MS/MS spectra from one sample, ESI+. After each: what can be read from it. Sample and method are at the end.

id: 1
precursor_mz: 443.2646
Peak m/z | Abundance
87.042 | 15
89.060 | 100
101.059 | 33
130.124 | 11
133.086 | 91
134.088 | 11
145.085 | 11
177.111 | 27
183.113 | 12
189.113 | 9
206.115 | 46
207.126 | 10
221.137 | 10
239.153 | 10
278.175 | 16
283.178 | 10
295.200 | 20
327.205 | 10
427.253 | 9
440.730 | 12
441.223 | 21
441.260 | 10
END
By mass alone: 133.086 C6H13O3+, 89.060 C4H9O2+. Commonly read as 133.086 (polyethylene glycol unit), 89.060 (polyethylene glycol unit), though other structures fit. No formula scored well. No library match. Observed at 191 s.

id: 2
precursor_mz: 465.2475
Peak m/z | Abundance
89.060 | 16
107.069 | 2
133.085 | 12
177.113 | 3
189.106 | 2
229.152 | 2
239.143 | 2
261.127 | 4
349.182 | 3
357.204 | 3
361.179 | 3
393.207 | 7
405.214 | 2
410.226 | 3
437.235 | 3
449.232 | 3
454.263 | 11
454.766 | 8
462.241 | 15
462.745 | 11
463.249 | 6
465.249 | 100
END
By mass alone: 133.085 C6H13O3+, 89.060 C4H9O2+. Commonly read as 133.085 (polyethylene glycol unit), 89.060 (polyethylene glycol unit), though other structures fit. No formula scored well. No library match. Observed at 191 s.

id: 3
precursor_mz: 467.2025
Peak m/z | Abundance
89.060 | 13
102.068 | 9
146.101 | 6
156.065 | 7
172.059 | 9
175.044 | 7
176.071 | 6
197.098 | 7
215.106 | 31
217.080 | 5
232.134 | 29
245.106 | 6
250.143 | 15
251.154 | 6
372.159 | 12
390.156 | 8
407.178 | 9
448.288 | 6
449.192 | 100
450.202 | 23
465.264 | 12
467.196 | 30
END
Neutral losses: H2O to 449.192. By mass alone: 156.065 C7H10NO3+, 89.060 C4H9O2+. No formula scored well. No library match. Observed at 227 s.

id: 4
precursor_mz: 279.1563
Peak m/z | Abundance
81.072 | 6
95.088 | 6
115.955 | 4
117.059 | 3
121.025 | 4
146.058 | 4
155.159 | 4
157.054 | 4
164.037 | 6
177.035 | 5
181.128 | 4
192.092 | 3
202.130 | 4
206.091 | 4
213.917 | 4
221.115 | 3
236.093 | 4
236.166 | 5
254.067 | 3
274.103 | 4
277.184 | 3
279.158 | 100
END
Ion formula probably C14H24NaO4+. Another ion of the same compound would help confirm this. Observed at 242 s.

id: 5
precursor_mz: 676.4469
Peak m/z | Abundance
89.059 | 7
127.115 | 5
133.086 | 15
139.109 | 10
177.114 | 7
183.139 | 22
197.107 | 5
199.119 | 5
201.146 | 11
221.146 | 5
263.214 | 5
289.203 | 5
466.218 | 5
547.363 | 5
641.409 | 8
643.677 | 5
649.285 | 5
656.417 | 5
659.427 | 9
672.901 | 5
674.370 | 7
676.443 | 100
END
Neutral losses: H2O + NH3 to 641.409. By mass alone: 133.086 C6H13O3+. Commonly read as 133.086 (polyethylene glycol unit), though other structures fit. No formula scored well. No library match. Observed at 246 s.

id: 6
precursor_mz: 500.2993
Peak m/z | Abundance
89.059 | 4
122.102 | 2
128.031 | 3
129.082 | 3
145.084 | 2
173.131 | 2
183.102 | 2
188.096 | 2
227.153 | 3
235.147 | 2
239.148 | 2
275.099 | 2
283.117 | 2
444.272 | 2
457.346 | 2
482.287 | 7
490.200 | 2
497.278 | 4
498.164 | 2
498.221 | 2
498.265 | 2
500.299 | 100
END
Neutral losses: H2O to 482.287. By mass alone: 89.059 C4H9O2+. Commonly read as 89.059 (polyethylene glycol unit), though other structures fit. No formula scored well. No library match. Observed at 247 s.

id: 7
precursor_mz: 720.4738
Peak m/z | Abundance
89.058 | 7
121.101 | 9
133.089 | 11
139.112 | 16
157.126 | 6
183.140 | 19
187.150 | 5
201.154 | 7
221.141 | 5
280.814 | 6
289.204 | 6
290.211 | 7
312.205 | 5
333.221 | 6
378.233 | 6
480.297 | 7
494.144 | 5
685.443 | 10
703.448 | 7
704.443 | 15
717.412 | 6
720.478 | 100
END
Neutral losses: NH3 to 703.448. By mass alone: 139.112 C9H15O+, 121.101 C9H13+. No formula scored well. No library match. Observed at 248 s.

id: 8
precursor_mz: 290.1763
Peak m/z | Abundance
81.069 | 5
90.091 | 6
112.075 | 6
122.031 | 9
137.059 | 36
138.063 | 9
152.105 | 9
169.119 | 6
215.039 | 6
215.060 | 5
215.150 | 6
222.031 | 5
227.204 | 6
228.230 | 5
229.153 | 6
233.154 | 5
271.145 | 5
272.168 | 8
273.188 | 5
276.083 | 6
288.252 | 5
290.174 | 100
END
By mass alone: 112.075 C6H10NO+, 90.091 C4H12NO+. No formula scored well. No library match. Observed at 249 s.

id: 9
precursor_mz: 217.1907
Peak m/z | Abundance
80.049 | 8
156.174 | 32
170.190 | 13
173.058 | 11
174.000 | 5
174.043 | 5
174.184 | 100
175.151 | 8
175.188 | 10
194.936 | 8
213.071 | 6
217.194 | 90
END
Neutral losses: HNCO to 174.184. By mass alone: 170.190 C11H24N+, 156.174 C10H22N+. No formula scored well. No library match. Observed at 249 s.

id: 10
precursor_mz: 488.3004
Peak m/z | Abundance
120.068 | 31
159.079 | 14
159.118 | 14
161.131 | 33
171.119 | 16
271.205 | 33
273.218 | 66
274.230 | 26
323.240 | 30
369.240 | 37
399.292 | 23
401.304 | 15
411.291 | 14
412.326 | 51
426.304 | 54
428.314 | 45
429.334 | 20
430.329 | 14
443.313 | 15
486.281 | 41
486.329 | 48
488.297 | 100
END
Ion formula probably C28H42NO6+. Observed at 250 s.

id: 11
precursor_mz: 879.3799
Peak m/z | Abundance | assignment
143.085 | 7 | C11H11+
177.055 | 100 | 
248.128 | 6 | C14H18NO3+
265.151 | 21 | 
266.087 | 10 | C9H16NO8+
291.135 | 35 | 
293.077 | 7 | C13H13N2O6+
325.102 | 33 | 
326.115 | 8 | 
351.086 | 49 | C20H15O6+
352.086 | 9 | 
419.239 | 6 | C19H35N2O8+
439.188 | 12 | 
458.288 | 8 | 
524.190 | 6 | C28H30NO9+
538.090 | 6 | 
702.206 | 6 | 
703.336 | 28 | C43H47N2O7+
704.363 | 7 | 
705.315 | 6 | C42H45N2O8+
876.421 | 7 | 
879.381 | 80 | precursor
END
Likely formula C48H54N4O12 ([M+H]+, ion C48H55N4O12+). A better scan would help confirm this. Estimated probability 0.81. Observed at 251 s.

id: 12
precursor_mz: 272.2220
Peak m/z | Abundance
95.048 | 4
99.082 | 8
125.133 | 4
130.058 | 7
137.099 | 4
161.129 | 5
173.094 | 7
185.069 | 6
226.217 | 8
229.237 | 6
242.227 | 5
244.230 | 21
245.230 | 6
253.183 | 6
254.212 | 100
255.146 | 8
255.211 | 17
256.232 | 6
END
The ion is C15H30NO3+. Observed at 252 s.

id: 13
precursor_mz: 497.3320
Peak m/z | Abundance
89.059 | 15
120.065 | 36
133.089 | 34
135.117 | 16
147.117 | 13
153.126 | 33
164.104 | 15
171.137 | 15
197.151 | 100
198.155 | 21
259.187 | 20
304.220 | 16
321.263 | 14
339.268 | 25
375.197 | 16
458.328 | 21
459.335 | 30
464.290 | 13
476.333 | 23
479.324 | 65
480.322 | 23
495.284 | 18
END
By mass alone: 135.117 C10H15+, 120.065 C4H10NO3+. No formula scored well. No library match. Observed at 253 s.

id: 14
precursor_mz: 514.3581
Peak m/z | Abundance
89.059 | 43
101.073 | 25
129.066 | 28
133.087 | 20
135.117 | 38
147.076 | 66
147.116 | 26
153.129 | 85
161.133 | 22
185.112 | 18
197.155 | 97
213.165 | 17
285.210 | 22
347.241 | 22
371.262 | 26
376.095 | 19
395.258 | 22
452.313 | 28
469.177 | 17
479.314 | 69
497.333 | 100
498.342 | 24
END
By mass alone: 147.076 C5H11N2O3+, 135.117 C10H15+, 129.066 C5H9N2O2+, 89.059 C4H9O2+. Commonly read as 89.059 (polyethylene glycol unit), though other structures fit. No formula scored well. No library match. Observed at 254 s.

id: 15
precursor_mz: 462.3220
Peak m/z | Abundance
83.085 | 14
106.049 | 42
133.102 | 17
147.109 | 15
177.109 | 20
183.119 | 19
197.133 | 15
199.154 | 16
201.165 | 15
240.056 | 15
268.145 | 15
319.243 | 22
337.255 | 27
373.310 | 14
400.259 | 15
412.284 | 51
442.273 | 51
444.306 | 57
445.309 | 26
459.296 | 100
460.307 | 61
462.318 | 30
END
The ion is C27H44NO5+. Observed at 254 s.

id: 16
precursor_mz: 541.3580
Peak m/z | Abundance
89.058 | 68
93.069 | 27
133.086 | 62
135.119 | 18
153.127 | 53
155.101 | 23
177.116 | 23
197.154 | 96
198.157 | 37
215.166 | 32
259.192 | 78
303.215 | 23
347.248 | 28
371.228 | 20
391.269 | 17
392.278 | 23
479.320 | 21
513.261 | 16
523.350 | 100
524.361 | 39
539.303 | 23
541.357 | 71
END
Ion formula probably C26H53O11+. The call may need more than this one scan. Observed at 255 s.

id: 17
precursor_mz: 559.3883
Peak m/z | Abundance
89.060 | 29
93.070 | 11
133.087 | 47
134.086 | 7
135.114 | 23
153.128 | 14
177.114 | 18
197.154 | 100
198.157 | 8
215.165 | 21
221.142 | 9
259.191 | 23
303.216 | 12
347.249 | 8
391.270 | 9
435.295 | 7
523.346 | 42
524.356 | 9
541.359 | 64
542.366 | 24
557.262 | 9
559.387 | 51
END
By mass alone: 93.070 C7H9+, 89.060 C4H9O2+. Commonly read as 89.060 (polyethylene glycol unit), though other structures fit. No formula scored well. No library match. Observed at 255 s.

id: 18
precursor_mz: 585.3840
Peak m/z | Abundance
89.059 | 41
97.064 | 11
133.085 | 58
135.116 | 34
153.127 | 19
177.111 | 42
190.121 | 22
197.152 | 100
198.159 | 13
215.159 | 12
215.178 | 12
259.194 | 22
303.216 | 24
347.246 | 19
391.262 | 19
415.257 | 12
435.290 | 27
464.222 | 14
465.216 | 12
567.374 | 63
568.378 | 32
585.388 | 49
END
Neutral losses: H2O to 567.374. By mass alone: 135.116 C10H15+. No formula scored well. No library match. Observed at 257 s.

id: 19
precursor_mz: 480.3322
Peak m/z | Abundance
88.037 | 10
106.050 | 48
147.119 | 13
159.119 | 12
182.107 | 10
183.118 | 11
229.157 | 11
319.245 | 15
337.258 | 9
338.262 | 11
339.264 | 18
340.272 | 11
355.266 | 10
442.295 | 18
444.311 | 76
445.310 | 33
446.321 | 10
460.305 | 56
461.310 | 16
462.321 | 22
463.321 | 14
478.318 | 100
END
Neutral losses: H2O to 462.321, 2 H2O to 444.311. By mass alone: 106.050 C3H8NO3+. No formula scored well. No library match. Observed at 258 s.

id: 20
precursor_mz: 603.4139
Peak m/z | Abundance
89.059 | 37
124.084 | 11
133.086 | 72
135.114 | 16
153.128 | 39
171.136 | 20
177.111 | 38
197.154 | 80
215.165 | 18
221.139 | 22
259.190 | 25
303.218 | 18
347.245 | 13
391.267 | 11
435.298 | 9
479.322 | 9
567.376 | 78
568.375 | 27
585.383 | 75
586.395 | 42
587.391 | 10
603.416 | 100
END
Neutral losses: H2O + NH3 to 568.375. By mass alone: 133.086 C6H13O3+. Commonly read as 133.086 (polyethylene glycol unit), though other structures fit. No formula scored well. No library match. Observed at 258 s.

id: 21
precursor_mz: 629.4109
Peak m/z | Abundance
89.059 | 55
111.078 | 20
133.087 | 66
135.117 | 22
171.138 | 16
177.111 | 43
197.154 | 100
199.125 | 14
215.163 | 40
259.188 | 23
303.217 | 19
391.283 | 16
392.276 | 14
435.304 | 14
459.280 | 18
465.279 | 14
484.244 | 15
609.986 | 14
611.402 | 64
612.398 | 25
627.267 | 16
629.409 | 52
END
Ion formula probably C30H61O13+. Observed at 259 s.

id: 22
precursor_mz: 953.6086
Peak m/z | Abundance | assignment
199.148 | 2 | 
309.258 | 10 | C23H33+
310.262 | 2 | 
325.253 | 15 | C23H33O+
326.255 | 4 | 
335.238 | 3 | 
337.253 | 3 | 
353.246 | 5 | 
355.262 | 7 | C24H35O2+
371.257 | 12 | C24H35O3+
372.263 | 4 | 
373.273 | 4 | 
458.292 | 3 | 
476.301 | 100 | C27H42NO6+
477.305 | 28 | 
478.315 | 50 | C27H44NO6+
479.318 | 15 | 
480.320 | 2 | 
END
Ion formula probably C52H86N2NaO12+. A better scan would help confirm this. Estimated probability 0.90. Observed at 261 s.
Chance of each structure for C26H43NO6 [2M+Na]+: glycocholic acid, CC(CCC(=O)NCC(=O)O)C1CCC2C3C(O)CC4CC(O)CCC4(C)C3CC(O)C12C, p=30% | other, p=70%

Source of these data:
Organism: Homo sapiens
Acquired on: maXis impact HD
Material: stool (fecal swab)
Extract: 90% ethanol-water
Method: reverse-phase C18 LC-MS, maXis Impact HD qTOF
Project: American Gut Phase 1 - Metabolomics
